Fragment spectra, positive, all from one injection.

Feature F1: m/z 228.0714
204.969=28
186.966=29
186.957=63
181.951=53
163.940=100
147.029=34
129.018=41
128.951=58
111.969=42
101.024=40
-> Ion formula C6H14NO8+; adduct and structure open. A better scan would help confirm this. Retention 3.9 min.

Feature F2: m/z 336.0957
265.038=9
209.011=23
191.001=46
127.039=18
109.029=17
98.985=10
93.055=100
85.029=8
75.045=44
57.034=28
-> Tentatively O=S(=O)(O)CC1OC(OCC(O)CO)C(O)C(O)C1O or a related isomer (C9H18O10S, [M+NH4]+). Class: Glycerolipids. Retention 4.0 min.
Possible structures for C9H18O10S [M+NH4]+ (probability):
0.67 O=S(=O)(O)CC1OC(OCC(O)CO)C(O)C(O)C1O
0.09 O=S(=O)(O)CC1OC(OC(CO)CO)C(O)C(O)C1O
0.24 not listed
Assigned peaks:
57.034 = C3H5O+
75.045 = C3H7O2+
85.029 = C4H5O2+
93.055 = C3H9O3+
109.029 = C6H5O2+
127.039 = C6H7O3+
191.001 = C6H7O5S+
209.011 = C6H9O6S+
265.038 = C9H13O7S+ (loss of H9NO3)

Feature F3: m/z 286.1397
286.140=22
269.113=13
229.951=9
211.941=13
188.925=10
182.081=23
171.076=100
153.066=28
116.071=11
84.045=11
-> Ion C12H20N3O5+, likely [M+H]+ of C12H19N3O5; structure open. Class: Carboxylic acids and derivatives. Retention 4.1 min.
Assigned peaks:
84.045 = C4H6NO+
116.071 = C5H10NO2+
153.066 = C7H9N2O2+
171.076 = C7H11N2O3+
182.081 = C9H12NO3+
286.140 = C12H20N3O5+ (precursor)

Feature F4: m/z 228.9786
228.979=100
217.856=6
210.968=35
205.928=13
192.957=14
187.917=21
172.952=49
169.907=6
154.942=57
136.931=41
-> Likely inorganic or metal-containing ion. Retention 4.0 min.

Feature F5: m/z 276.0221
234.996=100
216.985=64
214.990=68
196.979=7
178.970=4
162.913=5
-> Candidate ion formulas, none certain: C14H8ClFNO2+ (86% of fragment height). Top candidate: [M+H]+ of C14H7ClFNO2. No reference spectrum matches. Retention 3.9 min.

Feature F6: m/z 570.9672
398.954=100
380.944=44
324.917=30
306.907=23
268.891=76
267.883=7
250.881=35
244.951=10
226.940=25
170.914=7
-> Likely inorganic or metal-containing ion. Retention 4.0 min.

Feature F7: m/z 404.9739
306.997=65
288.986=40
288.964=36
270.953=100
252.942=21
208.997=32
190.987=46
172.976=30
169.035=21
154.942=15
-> Likely inorganic or metal-containing ion. Retention 3.8 min.

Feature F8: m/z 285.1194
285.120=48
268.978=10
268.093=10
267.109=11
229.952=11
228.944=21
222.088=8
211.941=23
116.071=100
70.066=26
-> Ion C11H17N4O5+, likely [M+H]+ of C11H16N4O5; structure open. Class: Carboxylic acids and derivatives. Retention 3.9 min.
Assigned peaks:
70.066 = C4H8N+
116.071 = C5H10NO2+
222.088 = C10H12N3O3+ (loss of CH5NO2)
267.109 = C11H15N4O4+ (loss of H2O)
268.093 = C11H14N3O5+ (loss of NH3)
285.120 = C11H17N4O5+ (precursor)

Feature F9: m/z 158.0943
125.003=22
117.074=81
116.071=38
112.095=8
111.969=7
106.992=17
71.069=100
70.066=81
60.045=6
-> Low-mass fragments fit 116.071 C5H10NO2+, 70.066 C4H8N+, 60.045 C2H6NO+. No confident formula. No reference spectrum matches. Retention 4.0 min.

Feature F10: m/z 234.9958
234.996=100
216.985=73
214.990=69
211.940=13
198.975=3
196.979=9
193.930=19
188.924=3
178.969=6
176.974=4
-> Likely inorganic or metal-containing ion. Retention 4.0 min.

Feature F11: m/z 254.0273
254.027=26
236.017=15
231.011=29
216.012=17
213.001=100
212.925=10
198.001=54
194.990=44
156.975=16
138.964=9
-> Mass differences fit H2O to 236.017. Candidate ion formulas, none certain: C8H9NNaO7+ (68% of fragment height); C14H8NO2S+ (57% of fragment height). Top candidate: [M+Na]+ of C8H9NO7. Assuming C8H9NNaO7+: assigned ions: 236.017 C8H7NNaO6+, 216.012 C5H7NNaO7+, 213.001 C6H6NaO7+, 198.001 C5H5NNaO6+, 194.990 C6H4NaO6+, 156.975 C3H2NaO6+, 138.964 C3NaO5+. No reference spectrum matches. Retention 3.9 min.

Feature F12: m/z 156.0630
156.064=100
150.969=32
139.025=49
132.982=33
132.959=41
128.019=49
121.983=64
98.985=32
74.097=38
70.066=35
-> Ion formula C5H11NNaO3+; adduct and structure open. Another ion of the same compound would help confirm this. Retention 3.8 min.

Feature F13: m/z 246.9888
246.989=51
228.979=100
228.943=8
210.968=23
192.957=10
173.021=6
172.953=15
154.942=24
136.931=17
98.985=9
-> Likely inorganic or metal-containing ion. Retention 4.0 min.

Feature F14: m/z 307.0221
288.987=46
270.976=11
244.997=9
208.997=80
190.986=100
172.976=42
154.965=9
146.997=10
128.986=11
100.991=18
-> Likely metal adduct ion. Retention 3.7 min.

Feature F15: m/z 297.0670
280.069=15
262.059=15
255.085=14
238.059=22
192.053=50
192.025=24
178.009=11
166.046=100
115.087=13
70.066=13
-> Low-mass fragments fit 115.087 C5H11N2O+, 70.066 C4H8N+. No confident formula. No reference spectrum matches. Retention 3.8 min.

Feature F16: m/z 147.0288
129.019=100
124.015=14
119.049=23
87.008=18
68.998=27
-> Tentatively Acetonedicarboxylic acid, O=C(O)CC(=O)CC(=O)O (C5H6O5, [M+H]+). Retention 4.1 min.
Possible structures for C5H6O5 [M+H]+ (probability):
0.62 Acetonedicarboxylic acid, O=C(O)CC(=O)CC(=O)O
0.03 Alpha-ketoglutaric acid, O=C(O)CCC(=O)C(=O)O
0.35 not listed
Assigned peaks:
68.998 = C3HO2+ (loss of C2H6O3)
87.008 = C3H3O3+ (loss of C2H4O2)
129.019 = C5H5O4+ (loss of H2O)

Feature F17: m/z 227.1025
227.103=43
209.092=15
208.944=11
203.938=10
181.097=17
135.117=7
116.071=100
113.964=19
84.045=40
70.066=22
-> Ion C10H15N2O4+, likely [M+H]+ of C10H14N2O4; structure open. Class: Carboxylic acids and derivatives. Retention 3.9 min.
Assigned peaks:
70.066 = C4H8N+
84.045 = C4H6NO+
116.071 = C5H10NO2+
181.097 = C9H13N2O2+ (loss of CH2O2)
209.092 = C10H13N2O3+ (loss of H2O)
227.103 = C10H15N2O4+ (precursor)

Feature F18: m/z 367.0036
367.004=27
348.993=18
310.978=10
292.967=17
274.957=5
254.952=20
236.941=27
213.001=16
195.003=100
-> Mass differences fit H2O to 348.993. Candidate ion formulas, none certain: C9H13NaO12P+ (91% of fragment height). Top candidate: [M+Na]+ of C9H13O12P. Assuming C9H13NaO12P+: assigned ions: 348.993 C9H11NaO11P+, 310.978 C6H9NaO11P+, 292.967 C6H7NaO10P+, 274.957 C6H5NaO9P+, 254.952 C3H5NaO10P+, 236.941 C3H3NaO9P+, 213.001 C6H6NaO7+, 195.003 C3H9NaO6P+. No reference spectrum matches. Retention 3.9 min.

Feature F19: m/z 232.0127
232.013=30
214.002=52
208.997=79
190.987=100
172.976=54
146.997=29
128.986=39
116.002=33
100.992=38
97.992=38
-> Reads as calcium adduct ion (CaC6H10NO6+). Retention 3.7 min.

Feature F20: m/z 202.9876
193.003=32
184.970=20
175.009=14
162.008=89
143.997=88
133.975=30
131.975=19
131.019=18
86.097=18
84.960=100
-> Reads as calcium adduct ion (CaC6H3N4O2+). Retention 3.8 min.

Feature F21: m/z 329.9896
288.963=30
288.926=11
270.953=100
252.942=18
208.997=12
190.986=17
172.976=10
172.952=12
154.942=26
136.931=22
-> Likely inorganic or metal-containing ion. Retention 3.8 min.

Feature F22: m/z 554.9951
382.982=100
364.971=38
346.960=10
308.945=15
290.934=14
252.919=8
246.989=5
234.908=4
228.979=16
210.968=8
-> Likely inorganic or metal-containing ion. Retention 4.0 min.

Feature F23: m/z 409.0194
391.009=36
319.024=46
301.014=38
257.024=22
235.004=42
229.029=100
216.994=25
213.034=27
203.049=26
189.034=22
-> Likely metal adduct ion. Retention 4.2 min.

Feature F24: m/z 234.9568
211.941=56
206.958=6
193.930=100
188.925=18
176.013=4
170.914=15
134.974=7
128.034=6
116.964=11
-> Likely inorganic or metal-containing ion. Retention 3.9 min.

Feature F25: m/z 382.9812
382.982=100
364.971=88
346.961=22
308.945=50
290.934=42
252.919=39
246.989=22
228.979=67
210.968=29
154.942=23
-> Likely inorganic or metal-containing ion. Retention 4.0 min.

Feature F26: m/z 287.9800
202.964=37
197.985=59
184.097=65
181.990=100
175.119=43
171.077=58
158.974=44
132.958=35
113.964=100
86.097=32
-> Likely inorganic or metal-containing ion. Retention 4.2 min.

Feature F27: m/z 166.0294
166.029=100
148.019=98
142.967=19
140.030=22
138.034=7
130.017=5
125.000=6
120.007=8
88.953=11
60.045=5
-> Mass differences fit H2O to 148.019. Low-mass fragments fit 60.045 C2H6NO+. No confident formula. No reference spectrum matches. Retention 3.8 min.

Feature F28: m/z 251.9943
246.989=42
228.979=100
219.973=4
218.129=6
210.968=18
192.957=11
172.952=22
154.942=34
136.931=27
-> Likely inorganic or metal-containing ion. Retention 4.0 min.

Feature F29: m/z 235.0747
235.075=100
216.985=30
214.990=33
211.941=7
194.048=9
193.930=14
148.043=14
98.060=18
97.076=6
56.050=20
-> Low-mass fragments fit 98.060 C5H8NO+, 97.076 C5H9N2+, 56.050 C3H6N+. No confident formula. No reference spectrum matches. Retention 4.1 min.

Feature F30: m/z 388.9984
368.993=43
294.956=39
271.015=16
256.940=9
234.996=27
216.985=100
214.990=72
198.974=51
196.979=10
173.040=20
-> Likely inorganic or metal-containing ion. Retention 4.0 min.

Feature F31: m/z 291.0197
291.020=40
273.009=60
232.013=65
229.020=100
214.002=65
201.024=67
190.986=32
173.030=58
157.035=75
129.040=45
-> Mass differences fit H2O to 273.009. No confident formula. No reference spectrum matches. Retention 3.7 min.

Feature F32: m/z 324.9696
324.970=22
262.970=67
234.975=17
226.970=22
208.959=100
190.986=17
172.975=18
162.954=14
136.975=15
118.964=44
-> Likely inorganic or metal-containing ion. Retention 3.8 min.

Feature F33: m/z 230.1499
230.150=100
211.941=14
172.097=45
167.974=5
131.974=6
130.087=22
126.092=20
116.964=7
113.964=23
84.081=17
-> Ion C10H20N3O3+, likely [M+H]+ of C10H19N3O3; structure open. Class: Carboxylic acids and derivatives. Retention 3.8 min.
Possible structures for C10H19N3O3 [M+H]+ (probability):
0.15 CC(=N)NCCCCC(NC(C)=O)C(=O)O (in silico)
0.85 not listed
Assigned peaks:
84.081 = C5H10N+
126.092 = C7H12NO+
130.087 = C6H12NO2+
172.097 = C8H14NO3+ (loss of C2H6N2)
230.150 = C10H20N3O3+ (precursor)

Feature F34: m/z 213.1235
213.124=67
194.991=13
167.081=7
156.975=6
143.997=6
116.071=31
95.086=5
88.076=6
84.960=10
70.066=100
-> Ion C10H17N2O3+, likely [M+H]+ of C10H16N2O3; structure open. Class: Carboxylic acids and derivatives. Retention 3.9 min.
Possible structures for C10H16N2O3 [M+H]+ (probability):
0.57 Pro-Pro, O=C(O)C1CCCN1C(=O)C1CCCN1
0.43 not listed
Assigned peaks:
70.066 = C4H8N+
88.076 = C4H10NO+
95.086 = C7H11+
116.071 = C5H10NO2+ (loss of C5H7NO)
167.081 = C8H11N2O2+ (loss of C2H6O)
213.124 = C10H17N2O3+ (precursor)

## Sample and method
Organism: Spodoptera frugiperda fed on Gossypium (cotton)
Instrument: Q Exactive
Preparation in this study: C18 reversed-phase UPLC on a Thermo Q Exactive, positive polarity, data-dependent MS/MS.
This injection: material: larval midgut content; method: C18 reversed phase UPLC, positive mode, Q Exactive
Title: Massive Cotton pos gutcontent faeces
